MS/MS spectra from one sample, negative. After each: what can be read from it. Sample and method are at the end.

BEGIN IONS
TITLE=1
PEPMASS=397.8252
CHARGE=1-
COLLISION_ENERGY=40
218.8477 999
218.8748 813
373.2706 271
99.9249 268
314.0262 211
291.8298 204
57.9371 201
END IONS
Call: Reads as inorganic or metal-containing ion. (p = 0.65). Eluted at 154 s.

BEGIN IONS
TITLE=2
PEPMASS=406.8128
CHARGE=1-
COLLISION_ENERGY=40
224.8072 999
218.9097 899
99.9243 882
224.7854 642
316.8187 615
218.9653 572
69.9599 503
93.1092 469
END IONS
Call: Reads as inorganic or metal-containing ion. (p = 0.65). Eluted at 154 s.

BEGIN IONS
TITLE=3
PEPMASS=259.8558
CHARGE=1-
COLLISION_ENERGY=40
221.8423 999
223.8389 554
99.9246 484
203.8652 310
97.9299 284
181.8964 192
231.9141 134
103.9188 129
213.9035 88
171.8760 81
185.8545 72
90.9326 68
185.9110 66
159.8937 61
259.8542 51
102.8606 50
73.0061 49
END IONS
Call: Reads as inorganic or metal-containing ion. (p = 0.80) The spectrum may be mixed. Eluted at 154 s.

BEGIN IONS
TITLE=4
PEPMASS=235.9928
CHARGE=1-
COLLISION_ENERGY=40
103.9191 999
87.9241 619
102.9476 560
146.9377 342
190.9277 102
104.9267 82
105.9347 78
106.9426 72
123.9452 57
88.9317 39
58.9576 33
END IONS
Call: Reads as inorganic or metal-containing ion. (p = 0.80) The spectrum may be mixed. Eluted at 154 s.

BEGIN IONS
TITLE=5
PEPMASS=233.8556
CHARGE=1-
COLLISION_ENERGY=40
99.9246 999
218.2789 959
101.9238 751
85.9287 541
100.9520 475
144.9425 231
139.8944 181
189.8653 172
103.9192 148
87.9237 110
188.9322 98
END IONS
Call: Reads as inorganic or metal-containing ion. (p = 0.80) The spectrum may be mixed. Eluted at 154 s.

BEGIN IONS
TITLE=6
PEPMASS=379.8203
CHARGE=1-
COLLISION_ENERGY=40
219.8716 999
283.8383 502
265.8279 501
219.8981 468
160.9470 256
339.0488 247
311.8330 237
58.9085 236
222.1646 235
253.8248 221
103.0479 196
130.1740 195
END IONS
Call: Reads as inorganic or metal-containing ion. (p = 0.65). Eluted at 155 s.

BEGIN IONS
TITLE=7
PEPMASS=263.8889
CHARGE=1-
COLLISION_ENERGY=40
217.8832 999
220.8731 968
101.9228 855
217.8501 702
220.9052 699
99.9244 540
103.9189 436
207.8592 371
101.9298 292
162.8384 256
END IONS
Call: Reads as inorganic or metal-containing ion. (p = 0.80). Eluted at 155 s.

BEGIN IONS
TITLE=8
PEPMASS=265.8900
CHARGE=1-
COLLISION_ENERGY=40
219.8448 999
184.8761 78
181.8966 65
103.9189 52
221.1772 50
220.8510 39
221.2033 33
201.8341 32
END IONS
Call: Reads as inorganic or metal-containing ion. (p = 0.80) The spectrum may be mixed. Eluted at 155 s.

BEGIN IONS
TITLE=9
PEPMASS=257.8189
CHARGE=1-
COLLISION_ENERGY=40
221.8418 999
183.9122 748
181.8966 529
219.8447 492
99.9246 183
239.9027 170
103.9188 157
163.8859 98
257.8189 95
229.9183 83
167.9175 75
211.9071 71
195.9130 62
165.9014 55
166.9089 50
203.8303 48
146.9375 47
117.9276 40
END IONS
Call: Reads as inorganic or metal-containing ion. (p = 0.80) The spectrum may be mixed. Eluted at 155 s.

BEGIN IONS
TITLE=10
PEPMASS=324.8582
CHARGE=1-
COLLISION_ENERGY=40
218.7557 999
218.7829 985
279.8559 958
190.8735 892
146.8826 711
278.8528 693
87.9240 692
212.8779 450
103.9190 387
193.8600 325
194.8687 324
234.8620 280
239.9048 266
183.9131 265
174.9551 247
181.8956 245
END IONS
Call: Reads as inorganic or metal-containing ion. (p = 0.80). Eluted at 156 s.

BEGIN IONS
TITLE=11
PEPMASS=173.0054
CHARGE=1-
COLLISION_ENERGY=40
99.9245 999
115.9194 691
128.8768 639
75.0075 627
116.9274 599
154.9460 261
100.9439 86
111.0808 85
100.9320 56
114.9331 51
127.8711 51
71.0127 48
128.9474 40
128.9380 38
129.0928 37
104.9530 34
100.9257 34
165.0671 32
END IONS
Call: Reads as inorganic or metal-containing ion. (p = 0.80) The spectrum may be mixed. Eluted at 156 s.

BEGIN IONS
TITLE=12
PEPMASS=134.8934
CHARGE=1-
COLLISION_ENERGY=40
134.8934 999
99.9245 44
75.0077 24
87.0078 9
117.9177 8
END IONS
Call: Reads as inorganic or metal-containing ion. This scan alone may not settle the call. (p = 0.78) The spectrum may be mixed. Eluted at 157 s.

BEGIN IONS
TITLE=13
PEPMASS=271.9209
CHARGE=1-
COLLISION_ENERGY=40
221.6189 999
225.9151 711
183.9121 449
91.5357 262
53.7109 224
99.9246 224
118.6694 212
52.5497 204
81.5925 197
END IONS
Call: Reads as inorganic or metal-containing ion. This scan alone may not settle the call. (p = 0.78). Eluted at 157 s.

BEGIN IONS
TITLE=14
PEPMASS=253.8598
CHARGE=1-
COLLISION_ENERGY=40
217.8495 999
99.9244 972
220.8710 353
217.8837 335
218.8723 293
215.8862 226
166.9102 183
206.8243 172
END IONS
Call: Reads as inorganic or metal-containing ion. (p = 0.80) The spectrum may be mixed. Eluted at 157 s.

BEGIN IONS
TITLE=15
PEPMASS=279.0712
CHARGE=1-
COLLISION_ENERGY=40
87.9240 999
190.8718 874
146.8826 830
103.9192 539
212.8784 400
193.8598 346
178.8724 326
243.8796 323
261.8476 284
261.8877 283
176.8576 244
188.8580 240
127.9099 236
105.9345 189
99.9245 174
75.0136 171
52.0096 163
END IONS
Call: Reads as inorganic or metal-containing ion. (p = 0.80) The spectrum may be mixed. Eluted at 157 s.

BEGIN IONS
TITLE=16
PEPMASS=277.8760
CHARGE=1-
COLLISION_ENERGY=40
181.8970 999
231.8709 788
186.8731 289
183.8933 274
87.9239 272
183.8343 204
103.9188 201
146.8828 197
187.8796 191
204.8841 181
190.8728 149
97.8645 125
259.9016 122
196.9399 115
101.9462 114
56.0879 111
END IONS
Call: Reads as inorganic or metal-containing ion. (p = 0.80). Eluted at 158 s.

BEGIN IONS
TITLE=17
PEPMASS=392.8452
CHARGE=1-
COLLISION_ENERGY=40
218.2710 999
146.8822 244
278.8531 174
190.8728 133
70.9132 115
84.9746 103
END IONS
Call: Reads as inorganic or metal-containing ion. (p = 0.65). Eluted at 158 s.

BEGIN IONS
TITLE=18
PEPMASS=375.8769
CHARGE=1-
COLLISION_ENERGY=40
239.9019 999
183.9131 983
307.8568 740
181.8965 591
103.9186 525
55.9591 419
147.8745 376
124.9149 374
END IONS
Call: Reads as inorganic or metal-containing ion. (p = 0.80) The spectrum may be mixed. Eluted at 158 s.

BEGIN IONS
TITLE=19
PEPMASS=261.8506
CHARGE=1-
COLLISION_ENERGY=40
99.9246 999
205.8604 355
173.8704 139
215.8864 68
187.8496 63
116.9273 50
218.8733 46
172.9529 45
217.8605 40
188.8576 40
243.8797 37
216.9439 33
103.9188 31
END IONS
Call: Reads as inorganic or metal-containing ion. (p = 0.80). Eluted at 158 s.

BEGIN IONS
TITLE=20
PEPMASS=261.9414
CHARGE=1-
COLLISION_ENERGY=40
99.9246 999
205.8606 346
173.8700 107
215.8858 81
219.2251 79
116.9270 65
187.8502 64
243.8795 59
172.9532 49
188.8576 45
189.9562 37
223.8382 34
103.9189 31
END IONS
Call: Reads as inorganic or metal-containing ion. (p = 0.80) The spectrum may be mixed. Eluted at 158 s.

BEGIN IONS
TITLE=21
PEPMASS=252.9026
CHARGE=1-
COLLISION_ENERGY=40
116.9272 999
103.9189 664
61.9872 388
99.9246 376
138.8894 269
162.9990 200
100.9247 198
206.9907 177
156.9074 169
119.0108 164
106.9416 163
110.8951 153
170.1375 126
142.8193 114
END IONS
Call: Reads as inorganic or metal-containing ion. (p = 0.80) The spectrum may be mixed. Eluted at 158 s.

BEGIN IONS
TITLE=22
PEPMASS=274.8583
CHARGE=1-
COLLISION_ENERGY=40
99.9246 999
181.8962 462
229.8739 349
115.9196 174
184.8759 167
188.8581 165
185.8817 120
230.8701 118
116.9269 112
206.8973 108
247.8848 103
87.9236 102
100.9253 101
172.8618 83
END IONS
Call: Reads as inorganic or metal-containing ion. (p = 0.80). Eluted at 158 s.

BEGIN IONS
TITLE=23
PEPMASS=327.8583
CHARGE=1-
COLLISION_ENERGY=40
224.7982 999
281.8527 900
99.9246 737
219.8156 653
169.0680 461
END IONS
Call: Ion formula probably C6H3BrNO6S2-. Some main peaks are unassigned, so the spectrum may be mixed. Eluted at 159 s.

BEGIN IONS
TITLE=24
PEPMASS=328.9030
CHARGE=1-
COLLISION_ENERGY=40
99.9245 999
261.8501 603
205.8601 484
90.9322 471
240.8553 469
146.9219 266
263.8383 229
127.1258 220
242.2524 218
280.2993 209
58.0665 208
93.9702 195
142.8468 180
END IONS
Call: Reads as inorganic or metal-containing ion. (p = 0.80). Eluted at 159 s.

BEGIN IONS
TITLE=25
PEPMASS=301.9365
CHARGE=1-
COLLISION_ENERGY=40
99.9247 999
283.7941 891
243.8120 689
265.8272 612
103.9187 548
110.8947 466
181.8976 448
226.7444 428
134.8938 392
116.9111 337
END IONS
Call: Reads as inorganic or metal-containing ion. (p = 0.65) The spectrum may be mixed. Eluted at 159 s.

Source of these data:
Sample origin: Edwardsiella tarda
Mass spectrometer: Agilent 6470A
Treatment: exogenous L-arginine
Medium: M9 minimal medium
Time: 5 h
Strain: ATCC 15947
Material: Bacterial cells
Sample: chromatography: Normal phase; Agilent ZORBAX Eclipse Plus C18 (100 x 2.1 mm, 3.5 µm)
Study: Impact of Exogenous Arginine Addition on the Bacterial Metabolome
